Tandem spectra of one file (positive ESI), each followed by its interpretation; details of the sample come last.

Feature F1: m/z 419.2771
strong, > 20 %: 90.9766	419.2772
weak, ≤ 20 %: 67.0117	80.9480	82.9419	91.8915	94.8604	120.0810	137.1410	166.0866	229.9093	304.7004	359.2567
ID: Mass differences fit C2H4O2 to 359.2567. Fragments with one fitting formula: 166.0866 C9H12NO2+, 120.0810 C8H10N+. Possible markers: 120.0810 (phenylalanine immonium). RT = 5.5 min

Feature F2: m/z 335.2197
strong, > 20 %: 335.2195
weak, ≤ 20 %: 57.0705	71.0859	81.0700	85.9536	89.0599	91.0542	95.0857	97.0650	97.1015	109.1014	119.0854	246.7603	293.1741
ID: Tentative composition C18H32NaO4+. (p = 0.59). RT = 5.6 min.
Peaks:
57.0705 = C4H9+
71.0859 = C5H11+
81.0700 = C6H9+
91.0542 = C7H7+
95.0857 = C7H11+
97.0650 = C6H9O+
97.1015 = C7H13+
109.1014 = C8H13+
119.0854 = C9H11+
335.2195 = C18H32NaO4+ (precursor)

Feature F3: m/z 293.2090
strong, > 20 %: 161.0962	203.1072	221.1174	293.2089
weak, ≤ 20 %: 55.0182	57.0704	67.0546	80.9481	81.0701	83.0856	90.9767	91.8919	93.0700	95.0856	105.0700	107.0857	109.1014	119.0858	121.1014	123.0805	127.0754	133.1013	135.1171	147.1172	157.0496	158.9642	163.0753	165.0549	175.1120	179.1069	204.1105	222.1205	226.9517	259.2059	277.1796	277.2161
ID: Composition C16H30NaO3+; not identified further. This ion alone may not settle the call. RT = 5.5 min

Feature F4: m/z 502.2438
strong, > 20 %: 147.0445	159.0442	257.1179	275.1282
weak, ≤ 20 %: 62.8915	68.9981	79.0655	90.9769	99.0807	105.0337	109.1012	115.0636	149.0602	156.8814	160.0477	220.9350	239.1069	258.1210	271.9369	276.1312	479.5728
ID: Likely formula C27H32O8 ([M+NH4]+, ion C27H36NO8+). A better scan would help confirm this. (p = 0.86). RT = 5.1 min.
Structure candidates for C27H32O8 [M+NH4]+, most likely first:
14% O=C(CCCCCCCC(=O)OCCOC(=O)c1ccccc1)OCCOC(=O)c1ccccc1 (in silico)
86% none of these
Peaks:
68.9981 = C3HO2+
99.0807 = C6H11O+
105.0337 = C7H5O+
109.1012 = C8H13+
147.0445 = C9H7O2+
149.0602 = C9H9O2+
159.0442 = C10H7O2+
239.1069 = C16H15O2+
257.1179 = C16H17O3+
275.1282 = C16H19O4+

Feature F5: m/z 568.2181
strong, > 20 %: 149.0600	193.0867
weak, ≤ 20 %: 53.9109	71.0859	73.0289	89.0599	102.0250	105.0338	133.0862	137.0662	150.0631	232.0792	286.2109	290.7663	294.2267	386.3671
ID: Likely formula C30H30O10 ([M+NH4]+, ion C30H34NO10+). (p = 0.87). RT = 5.6 min.
Structure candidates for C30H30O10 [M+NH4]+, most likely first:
18% O=C(OCCOCCOC(=O)c1ccccc1C(=O)OCCOCCOC(=O)c1ccccc1)c1ccccc1 (in silico)
82% none of these
Peaks:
71.0859 = C5H11+
73.0289 = C3H5O2+
89.0599 = C4H9O2+
105.0338 = C7H5O+
133.0862 = C6H13O3+
149.0600 = C9H9O2+
193.0867 = C11H13O3+

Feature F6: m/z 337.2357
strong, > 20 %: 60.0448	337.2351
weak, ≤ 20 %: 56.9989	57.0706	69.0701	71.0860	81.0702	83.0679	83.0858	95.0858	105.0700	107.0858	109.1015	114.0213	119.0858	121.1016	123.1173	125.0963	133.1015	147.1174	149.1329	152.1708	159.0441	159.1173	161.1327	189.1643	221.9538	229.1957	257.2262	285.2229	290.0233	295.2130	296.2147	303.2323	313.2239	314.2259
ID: Likely formula C18H34O4 ([M+Na]+, ion C18H34NaO4+). This ion alone may not settle the call. (p = 0.77). RT = 5.4 min.
Peaks:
57.0706 = C4H9+
69.0701 = C5H9+
71.0860 = C5H11+
81.0702 = C6H9+
83.0858 = C6H11+
95.0858 = C7H11+
105.0700 = C8H9+
107.0858 = C8H11+
109.1015 = C8H13+
119.0858 = C9H11+
121.1016 = C9H13+
123.1173 = C9H15+
125.0963 = C8H13O+
133.1015 = C10H13+
147.1174 = C11H15+ (loss of C7H19NaO4)
149.1329 = C11H17+ (loss of C7H17NaO4)
159.1173 = C12H15+ (loss of C6H19NaO4)
161.1327 = C12H17+ (loss of C6H17NaO4)
229.1957 = C17H25+ (loss of CH9NaO4)
337.2351 = C18H34NaO4+ (precursor)

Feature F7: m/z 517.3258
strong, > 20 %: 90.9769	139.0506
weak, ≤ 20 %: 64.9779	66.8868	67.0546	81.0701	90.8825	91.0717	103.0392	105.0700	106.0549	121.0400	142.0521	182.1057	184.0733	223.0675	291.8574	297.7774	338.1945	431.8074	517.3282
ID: Fragments with one fitting formula: 139.0506 C6H7N2O2+, 105.0700 C8H9+, 103.0392 C4H7O3+, 81.0701 C6H9+, 67.0546 C5H7+. RT = 5.1 min

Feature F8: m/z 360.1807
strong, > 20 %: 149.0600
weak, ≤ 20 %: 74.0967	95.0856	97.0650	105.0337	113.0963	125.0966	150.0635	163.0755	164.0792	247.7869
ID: Tentative composition C20H26NO5+. (p = 0.53). RT = 5.0 min.
Peaks:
105.0337 = C7H5O+
149.0600 = C9H9O2+
163.0755 = C10H11O2+ (loss of C10H15NO3)

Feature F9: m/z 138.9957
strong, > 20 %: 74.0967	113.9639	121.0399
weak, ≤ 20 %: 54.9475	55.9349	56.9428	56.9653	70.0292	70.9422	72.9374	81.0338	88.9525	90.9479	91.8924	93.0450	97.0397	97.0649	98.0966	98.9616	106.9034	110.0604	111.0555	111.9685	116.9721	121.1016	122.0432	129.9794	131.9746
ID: Reads as inorganic or metal-containing ion. (p = 0.80). RT = 4.9 min

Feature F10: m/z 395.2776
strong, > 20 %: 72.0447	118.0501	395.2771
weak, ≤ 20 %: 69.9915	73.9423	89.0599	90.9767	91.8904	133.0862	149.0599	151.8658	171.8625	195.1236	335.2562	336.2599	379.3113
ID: Tentative composition C21H40NaO5+. Some main peaks are unassigned, so the spectrum may be mixed. RT = 5.2 min

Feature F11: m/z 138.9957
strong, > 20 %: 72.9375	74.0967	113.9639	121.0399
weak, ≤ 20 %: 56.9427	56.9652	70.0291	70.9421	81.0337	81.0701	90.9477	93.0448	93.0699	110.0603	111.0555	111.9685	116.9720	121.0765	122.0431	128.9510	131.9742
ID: Reads as inorganic or metal-containing ion. (p = 0.80). RT = 5.3 min

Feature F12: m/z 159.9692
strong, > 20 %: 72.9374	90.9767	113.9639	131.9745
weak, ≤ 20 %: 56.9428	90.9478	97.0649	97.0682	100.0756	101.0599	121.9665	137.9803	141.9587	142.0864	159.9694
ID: Reads as inorganic or metal-containing ion. (p = 0.80). RT = 5.4 min

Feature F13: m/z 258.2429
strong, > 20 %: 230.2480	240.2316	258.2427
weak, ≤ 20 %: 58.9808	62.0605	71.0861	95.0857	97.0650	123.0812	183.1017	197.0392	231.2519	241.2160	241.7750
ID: Likely formula C15H31NO2 ([M+H]+, ion C15H32NO2+). (p = 0.87). RT = 5.5 min.
Structure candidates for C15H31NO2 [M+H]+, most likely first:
20% CCCCCCCCCCCCN(C=O)CCO (in silico)
80% none of these
Peaks:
62.0605 = C2H8NO+ (loss of C13H24O)
71.0861 = C5H11+ (loss of C10H21NO2)
95.0857 = C7H11+ (loss of C8H21NO2)
97.0650 = C6H9O+ (loss of C9H23NO)
123.0812 = C8H11O+ (loss of C7H21NO)
230.2480 = C14H32NO+ (loss of CO)
240.2316 = C15H30NO+ (loss of H2O)
241.2160 = C15H29O2+ (loss of NH3)
258.2427 = C15H32NO2+ (precursor)

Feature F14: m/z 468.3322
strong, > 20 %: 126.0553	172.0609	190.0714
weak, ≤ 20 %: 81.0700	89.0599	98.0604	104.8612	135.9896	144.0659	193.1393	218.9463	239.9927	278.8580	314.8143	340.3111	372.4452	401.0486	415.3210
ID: Fragments with one fitting formula: 172.0609 C7H10NO4+, 144.0659 C6H10NO3+, 126.0553 C6H8NO2+, 98.0604 C5H8NO+, 89.0599 C4H9O2+, 81.0700 C6H9+. RT = 5.3 min

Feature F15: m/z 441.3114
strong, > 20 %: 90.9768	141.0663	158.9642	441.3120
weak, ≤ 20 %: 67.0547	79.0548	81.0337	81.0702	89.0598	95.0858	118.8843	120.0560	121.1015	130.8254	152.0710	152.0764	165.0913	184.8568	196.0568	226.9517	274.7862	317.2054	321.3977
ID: Fragments with one fitting formula: 152.0710 C8H10NO2+, 141.0663 C6H9N2O2+, 121.1015 C9H13+, 120.0560 C6H6N3+, 95.0858 C7H11+, 89.0598 C4H9O2+, 81.0702 C6H9+, 81.0337 C5H5O+, 79.0548 C6H7+, 67.0547 C5H7+. RT = 5.4 min

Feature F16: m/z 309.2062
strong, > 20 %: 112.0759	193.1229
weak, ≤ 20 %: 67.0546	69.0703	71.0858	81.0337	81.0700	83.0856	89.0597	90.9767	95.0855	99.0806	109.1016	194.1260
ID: Likely formula C18H28O4 ([M+H]+, ion C18H29O4+). (p = 0.82). RT = 5.3 min.
Peaks:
69.0703 = C5H9+
71.0858 = C5H11+
193.1229 = C12H17O2+ (loss of C6H12O2)

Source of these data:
Species: Homo sapiens
MS platform: Q Exactive
Study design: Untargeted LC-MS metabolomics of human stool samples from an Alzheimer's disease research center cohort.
This injection: material: stool
Data set: U19 Stanford ADRC Samples
Repository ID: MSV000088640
